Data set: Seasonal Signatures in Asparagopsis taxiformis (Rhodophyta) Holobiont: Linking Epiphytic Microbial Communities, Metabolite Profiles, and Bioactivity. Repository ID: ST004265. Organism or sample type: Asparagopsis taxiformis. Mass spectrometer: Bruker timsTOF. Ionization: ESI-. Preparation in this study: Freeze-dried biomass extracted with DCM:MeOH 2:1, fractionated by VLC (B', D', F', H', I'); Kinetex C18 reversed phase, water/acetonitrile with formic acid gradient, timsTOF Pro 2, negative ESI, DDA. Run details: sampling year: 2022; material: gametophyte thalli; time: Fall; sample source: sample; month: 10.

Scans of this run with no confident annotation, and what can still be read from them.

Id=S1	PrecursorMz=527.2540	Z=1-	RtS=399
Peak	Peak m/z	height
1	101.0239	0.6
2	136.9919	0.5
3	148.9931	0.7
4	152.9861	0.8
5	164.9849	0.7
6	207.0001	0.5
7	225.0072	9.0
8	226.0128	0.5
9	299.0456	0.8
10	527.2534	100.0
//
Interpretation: A weak lead: SQMG 14:0, C23H44O11S, [M-H]-. Estimated probability 0.56.

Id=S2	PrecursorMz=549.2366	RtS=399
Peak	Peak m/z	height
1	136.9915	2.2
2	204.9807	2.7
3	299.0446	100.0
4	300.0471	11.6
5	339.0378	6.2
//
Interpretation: Likely the lipid SQMG 14:0 (C23H44O11S, [M+Na-2H]-). This ion alone may not settle the call. Estimated probability 0.83.

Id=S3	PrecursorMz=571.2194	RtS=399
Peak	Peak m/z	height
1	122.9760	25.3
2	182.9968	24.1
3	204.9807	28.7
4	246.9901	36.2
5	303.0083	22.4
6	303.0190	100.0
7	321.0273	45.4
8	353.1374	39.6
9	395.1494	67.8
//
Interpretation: No confident match or formula.

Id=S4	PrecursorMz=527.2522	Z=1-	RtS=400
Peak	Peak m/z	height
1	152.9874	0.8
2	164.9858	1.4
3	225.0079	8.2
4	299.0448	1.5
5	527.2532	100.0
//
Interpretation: A weak lead: SQMG 14:0, C23H44O11S, [M-H]-. Estimated probability 0.57.

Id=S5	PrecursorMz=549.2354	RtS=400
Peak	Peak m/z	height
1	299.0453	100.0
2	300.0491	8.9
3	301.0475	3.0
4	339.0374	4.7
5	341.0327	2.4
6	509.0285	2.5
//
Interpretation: Likely the lipid SQMG 14:0 (C23H44O11S, [M+Na-2H]-). This ion alone may not settle the call. Estimated probability 0.83.

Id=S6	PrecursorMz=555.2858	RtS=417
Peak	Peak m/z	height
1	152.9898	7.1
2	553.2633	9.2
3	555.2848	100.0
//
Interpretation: Best ion formula, uncertain: C25H47O11S-. This scan alone may not settle the call.

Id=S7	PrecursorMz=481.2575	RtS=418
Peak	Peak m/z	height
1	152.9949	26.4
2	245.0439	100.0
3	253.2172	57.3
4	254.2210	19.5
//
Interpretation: A weak lead: LPG 16:1, C22H43O9P, [M-H]-. Estimated probability 0.83.

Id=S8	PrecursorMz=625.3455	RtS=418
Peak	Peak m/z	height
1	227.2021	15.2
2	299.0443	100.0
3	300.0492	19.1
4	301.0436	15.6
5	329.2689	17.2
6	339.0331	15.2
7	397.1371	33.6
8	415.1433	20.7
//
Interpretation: Ranked ion formulas (unconfirmed): C30H49N4O10-, score 0.19; C28H54N2O11P-, score 0.11.

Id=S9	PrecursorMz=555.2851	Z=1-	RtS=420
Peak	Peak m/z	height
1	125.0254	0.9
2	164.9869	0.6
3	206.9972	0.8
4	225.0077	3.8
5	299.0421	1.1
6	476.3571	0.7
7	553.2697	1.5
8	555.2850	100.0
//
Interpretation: A weak lead: SQMG 16:0, C25H48O11S, [M-H]-. Estimated probability 0.57.

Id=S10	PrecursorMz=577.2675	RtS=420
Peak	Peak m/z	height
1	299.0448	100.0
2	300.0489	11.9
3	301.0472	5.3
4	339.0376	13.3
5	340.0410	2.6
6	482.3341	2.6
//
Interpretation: A weak lead: SQMG 16:0, C25H48O11S, [M+Na-2H]-. This ion alone may not settle the call. Estimated probability 0.67.

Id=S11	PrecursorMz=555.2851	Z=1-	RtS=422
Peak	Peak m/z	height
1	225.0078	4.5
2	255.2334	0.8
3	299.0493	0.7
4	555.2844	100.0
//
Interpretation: Likely the lipid SQMG 16:0 (C25H48O11S, [M-H]-). This scan alone may not settle the call. Estimated probability 0.77.

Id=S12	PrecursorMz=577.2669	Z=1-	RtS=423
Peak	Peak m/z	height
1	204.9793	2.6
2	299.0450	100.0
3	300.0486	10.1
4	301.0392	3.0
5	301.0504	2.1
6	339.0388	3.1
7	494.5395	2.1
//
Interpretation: A weak lead: SQMG 16:0, C25H48O11S, [M+Na-2H]-. This ion alone may not settle the call. Estimated probability 0.67.

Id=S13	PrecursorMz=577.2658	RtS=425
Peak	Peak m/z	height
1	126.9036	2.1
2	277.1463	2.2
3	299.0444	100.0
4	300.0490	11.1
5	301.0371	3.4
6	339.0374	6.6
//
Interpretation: A weak lead: SQMG 16:0, C25H48O11S, [M+Na-2H]-. This ion alone may not settle the call. Estimated probability 0.67.

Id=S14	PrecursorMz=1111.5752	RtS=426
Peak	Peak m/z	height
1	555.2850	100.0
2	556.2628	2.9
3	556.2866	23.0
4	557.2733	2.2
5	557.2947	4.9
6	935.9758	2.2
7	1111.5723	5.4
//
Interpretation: Ion formula C50H95O22S2-; adduct and structure open. This ion alone may not settle the call. Much of the strong signal is not assigned to this ion.

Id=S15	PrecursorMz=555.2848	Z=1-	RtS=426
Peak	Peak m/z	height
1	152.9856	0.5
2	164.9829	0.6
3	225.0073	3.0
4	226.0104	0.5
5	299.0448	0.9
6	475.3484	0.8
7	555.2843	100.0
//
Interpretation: Fragments: 299.0448 C9H15O9S-, 225.0073 C6H9O7S-, 152.9856 C3H5O5S-. A weak lead: SQMG 16:0, C25H48O11S, [M-H]-. Estimated probability 0.51.

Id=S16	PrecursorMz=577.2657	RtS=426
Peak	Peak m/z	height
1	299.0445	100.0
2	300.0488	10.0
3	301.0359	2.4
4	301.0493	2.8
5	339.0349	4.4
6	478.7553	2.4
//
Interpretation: A weak lead: SQMG 16:0, C25H48O11S, [M+Na-2H]-. This ion alone may not settle the call. Estimated probability 0.67.

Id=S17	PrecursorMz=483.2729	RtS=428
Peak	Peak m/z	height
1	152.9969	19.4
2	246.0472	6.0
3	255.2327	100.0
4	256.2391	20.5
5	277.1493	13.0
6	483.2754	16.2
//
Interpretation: C22H44O9P-; most likely C22H45O9P as [M-H]-. No structure assigned. Likely class: Glycerophospholipids. This scan alone may not settle the call. Estimated probability 0.85.

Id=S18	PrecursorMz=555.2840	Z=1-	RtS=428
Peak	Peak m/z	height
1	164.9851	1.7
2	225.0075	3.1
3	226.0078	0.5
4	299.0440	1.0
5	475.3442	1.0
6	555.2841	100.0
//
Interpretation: Assigned ions: 299.0440 C9H15O9S-, 225.0075 C6H9O7S-. A weak lead: SQMG 16:0, C25H48O11S, [M-H]-. Estimated probability 0.51.

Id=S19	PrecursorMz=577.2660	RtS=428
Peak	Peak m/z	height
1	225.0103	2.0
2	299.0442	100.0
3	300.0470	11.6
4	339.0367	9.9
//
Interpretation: A weak lead: SQMG 16:0, C25H48O11S, [M+Na-2H]-. This ion alone may not settle the call. Estimated probability 0.67.

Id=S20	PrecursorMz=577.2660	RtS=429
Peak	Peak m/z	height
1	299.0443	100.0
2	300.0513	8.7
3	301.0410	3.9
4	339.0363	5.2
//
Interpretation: A weak lead: SQMG 16:0, C25H48O11S, [M+Na-2H]-. This ion alone may not settle the call. Estimated probability 0.67.

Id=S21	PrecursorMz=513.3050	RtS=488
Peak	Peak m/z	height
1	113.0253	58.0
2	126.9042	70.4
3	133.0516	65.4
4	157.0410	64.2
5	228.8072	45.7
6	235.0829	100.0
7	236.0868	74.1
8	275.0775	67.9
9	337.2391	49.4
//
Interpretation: A weak lead: MGMG 16:0, C25H48O9, [M+Na-2H]-. This ion alone may not settle the call. Estimated probability 0.52.

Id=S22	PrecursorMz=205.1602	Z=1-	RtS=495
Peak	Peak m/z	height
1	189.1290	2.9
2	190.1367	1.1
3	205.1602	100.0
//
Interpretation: [M-H]- of C14H22O; best candidate, uncertain: 2,4-di-tert-Butylphenol, CC(C)(C)c1ccc(O)c(C(C)(C)C)c1. Likely class: Benzene and substituted derivatives. Estimated probability 0.54.
Structure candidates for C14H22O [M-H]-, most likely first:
2,4-di-tert-Butylphenol, CC(C)(C)c1ccc(O)c(C(C)(C)C)c1: 54%
2,6-Di-tert-butylphenol, CC(C)(C)c1cccc(C(C)(C)C)c1O: 9%
2,5-Di-tert-butylphenol, CC(C)(C)c1ccc(C(C)(C)C)c(O)c1: 6%
none of these: 31%

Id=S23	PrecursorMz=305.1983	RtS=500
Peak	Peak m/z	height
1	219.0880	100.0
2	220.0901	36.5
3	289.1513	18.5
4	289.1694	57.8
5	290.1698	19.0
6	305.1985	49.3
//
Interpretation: Best ion formula, uncertain: C15H29O6-. This scan alone may not settle the call.

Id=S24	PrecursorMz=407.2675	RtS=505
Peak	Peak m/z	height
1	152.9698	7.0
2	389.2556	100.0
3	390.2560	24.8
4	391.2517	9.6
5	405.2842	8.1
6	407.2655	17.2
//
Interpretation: Precursor loses H2O to 389.2556. Best ion formula, uncertain: C20H39O8-. This scan alone may not settle the call. Estimated probability 0.80.

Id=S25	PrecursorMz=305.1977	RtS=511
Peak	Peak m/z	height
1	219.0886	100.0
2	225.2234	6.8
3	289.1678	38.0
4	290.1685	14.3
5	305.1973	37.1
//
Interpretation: Best ion formula, uncertain: C15H29O6-. This scan alone may not settle the call.

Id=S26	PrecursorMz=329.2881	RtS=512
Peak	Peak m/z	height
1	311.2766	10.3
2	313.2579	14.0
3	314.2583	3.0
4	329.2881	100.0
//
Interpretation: Precursor loses H2O to 311.2766. Best ion formula, uncertain: C20H41OS-. This scan alone may not settle the call. Estimated probability 0.78.

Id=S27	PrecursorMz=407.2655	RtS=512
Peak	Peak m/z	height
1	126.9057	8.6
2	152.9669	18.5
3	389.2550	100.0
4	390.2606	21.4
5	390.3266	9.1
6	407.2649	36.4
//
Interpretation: Precursor loses H2O to 389.2550. Best ion formula, uncertain: C20H39O8-. This scan alone may not settle the call. Estimated probability 0.80.

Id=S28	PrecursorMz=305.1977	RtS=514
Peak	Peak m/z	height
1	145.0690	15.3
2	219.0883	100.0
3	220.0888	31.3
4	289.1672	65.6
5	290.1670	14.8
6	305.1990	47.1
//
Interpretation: Best ion formula, uncertain: C15H29O6-. This scan alone may not settle the call.

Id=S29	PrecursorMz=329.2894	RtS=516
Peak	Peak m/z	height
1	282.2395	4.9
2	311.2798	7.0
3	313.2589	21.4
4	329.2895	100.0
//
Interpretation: Precursor loses H2O to 311.2798. Best ion formula, uncertain: C20H41OS-. This scan alone may not settle the call.

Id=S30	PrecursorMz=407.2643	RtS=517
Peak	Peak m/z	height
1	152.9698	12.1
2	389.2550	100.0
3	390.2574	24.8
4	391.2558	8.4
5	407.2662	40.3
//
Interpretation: Best ion formula, uncertain: C24H39O3S-. This scan alone may not settle the call.

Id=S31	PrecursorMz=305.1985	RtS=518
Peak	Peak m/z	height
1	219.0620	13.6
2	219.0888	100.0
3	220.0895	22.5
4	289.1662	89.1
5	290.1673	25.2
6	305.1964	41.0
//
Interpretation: Best ion formula, uncertain: C15H29O6-. This scan alone may not settle the call.

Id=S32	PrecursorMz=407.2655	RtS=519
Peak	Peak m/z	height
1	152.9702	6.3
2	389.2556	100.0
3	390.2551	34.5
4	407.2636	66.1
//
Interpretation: Precursor loses H2O to 389.2556. Best ion formula, uncertain: C20H39O8-. This scan alone may not settle the call. Estimated probability 0.79.

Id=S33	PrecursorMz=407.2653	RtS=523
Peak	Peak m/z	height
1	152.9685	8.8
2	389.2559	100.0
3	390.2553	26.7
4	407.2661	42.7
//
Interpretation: Best ion formula, uncertain: C20H39O8-. This scan alone may not settle the call. Estimated probability 0.79.

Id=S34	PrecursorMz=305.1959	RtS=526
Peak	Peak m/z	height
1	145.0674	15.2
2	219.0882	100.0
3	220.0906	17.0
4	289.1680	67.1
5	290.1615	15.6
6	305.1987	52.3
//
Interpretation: Best ion formula, uncertain: C15H29O6-. This scan alone may not settle the call.
